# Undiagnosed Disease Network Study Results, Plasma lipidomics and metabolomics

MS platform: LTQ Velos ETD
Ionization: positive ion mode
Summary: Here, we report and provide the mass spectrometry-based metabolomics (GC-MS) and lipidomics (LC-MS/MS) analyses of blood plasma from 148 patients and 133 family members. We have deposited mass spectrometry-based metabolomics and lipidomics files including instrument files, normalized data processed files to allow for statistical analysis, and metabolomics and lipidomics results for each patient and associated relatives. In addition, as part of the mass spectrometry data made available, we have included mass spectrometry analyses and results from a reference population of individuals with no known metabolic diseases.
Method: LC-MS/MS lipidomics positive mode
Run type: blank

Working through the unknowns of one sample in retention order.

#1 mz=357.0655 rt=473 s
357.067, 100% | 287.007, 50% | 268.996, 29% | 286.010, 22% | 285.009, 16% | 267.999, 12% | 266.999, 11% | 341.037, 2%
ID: Tentative formulas, best first: C13H17N4O4S2+ (88% of fragment height).

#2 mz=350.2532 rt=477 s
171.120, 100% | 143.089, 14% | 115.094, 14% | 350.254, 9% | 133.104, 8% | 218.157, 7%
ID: Tentative formulas, best first: C21H36NOS+ (82% of fragment height).

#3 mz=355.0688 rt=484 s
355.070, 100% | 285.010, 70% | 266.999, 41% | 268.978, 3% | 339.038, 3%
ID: Likely siloxane background ion. (p = 0.95)

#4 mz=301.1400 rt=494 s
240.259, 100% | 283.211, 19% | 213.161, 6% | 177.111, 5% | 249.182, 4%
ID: Composition C16H22NaO4+; not identified further. Another ion of the same compound would help confirm this.

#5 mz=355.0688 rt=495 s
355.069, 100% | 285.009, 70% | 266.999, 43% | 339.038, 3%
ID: Likely siloxane background ion. (p = 0.95)

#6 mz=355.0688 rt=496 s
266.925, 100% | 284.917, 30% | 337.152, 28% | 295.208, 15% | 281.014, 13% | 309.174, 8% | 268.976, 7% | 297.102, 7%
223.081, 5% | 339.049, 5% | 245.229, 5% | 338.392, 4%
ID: Likely siloxane background ion. A better scan would help confirm this. (p = 0.93)

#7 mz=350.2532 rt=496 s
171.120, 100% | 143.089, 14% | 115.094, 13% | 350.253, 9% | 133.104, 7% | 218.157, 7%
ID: Tentative formulas, best first: C21H36NOS+ (82% of fragment height).

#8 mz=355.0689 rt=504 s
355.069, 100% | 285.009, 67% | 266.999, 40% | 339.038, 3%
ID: Likely siloxane background ion. (p = 0.95)

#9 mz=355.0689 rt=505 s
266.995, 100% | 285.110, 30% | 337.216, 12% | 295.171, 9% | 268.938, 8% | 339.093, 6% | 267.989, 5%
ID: Likely siloxane background ion. A better scan would help confirm this. (p = 0.93)

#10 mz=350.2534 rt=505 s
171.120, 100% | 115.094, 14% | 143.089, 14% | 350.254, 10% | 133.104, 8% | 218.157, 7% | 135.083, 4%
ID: Tentative formulas, best first: C18H40NOS2+ (82% of fragment height).

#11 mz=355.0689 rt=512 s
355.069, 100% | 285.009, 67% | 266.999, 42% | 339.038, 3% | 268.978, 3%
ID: Likely siloxane background ion. (p = 0.95)

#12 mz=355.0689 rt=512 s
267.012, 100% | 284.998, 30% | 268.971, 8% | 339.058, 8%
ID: Likely siloxane background ion. A better scan would help confirm this. (p = 0.93)

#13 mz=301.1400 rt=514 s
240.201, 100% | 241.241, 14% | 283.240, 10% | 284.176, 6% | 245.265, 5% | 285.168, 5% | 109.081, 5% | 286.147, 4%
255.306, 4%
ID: Ion formula probably C16H22NaO4+. A better scan would help confirm this.

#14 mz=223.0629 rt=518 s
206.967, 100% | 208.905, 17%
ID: Likely siloxane background ion. A better scan would help confirm this. (p = 0.93)

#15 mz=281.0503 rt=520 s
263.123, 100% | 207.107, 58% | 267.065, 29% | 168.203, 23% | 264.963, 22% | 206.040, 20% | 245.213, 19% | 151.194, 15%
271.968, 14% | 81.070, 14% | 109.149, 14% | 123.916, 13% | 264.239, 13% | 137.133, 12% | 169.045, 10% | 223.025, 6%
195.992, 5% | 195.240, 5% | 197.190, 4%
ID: Unassigned.

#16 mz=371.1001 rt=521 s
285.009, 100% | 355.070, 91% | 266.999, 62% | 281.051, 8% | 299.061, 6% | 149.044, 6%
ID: Likely siloxane background ion. A better scan would help confirm this. (p = 0.93)
